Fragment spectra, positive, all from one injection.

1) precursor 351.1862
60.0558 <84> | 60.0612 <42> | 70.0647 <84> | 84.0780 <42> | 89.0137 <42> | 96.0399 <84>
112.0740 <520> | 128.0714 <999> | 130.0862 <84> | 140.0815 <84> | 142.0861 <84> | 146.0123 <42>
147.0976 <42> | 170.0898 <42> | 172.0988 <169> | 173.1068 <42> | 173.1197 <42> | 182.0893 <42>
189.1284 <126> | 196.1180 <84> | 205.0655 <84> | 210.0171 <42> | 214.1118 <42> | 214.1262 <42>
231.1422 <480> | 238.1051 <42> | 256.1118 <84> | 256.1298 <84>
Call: Low-mass fragments fit 128.0714 C6H10NO2+, 70.0647 C4H8N+. The spectrum may be mixed. It comes off at 354 s.

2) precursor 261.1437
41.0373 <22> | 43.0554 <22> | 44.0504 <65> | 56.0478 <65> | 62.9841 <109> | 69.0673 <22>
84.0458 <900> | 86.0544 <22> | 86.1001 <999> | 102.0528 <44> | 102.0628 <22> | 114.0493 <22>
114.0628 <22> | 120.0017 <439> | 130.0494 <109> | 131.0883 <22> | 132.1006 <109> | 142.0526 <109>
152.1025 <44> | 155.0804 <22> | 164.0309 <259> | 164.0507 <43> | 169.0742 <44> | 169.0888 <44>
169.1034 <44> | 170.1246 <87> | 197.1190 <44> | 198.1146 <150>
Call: Composition C11H21N2O5+; not identified further. This scan alone may not settle the call. Much of the strong signal is not assigned to this ion. It comes off at 353 s.

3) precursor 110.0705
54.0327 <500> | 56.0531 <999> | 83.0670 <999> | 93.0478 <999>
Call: Likely formula C5H7N3 ([M+H]+, ion C5H8N3+). Much of the strong signal is not assigned to this ion. It comes off at 355 s.

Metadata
Species: Homo sapiens
Instrument: ABI Sciex 6600 TripleTOF
Sample metadata: genotype: circLARP2 knockout; strain: PLC/PRF/5 (PLC) hepatocellular carcinoma cell line; material: Cultured cells; chromatography: HILIC; ACQUITY UPLC BEH Amide (100 x 2.1mm,1.7um)
Data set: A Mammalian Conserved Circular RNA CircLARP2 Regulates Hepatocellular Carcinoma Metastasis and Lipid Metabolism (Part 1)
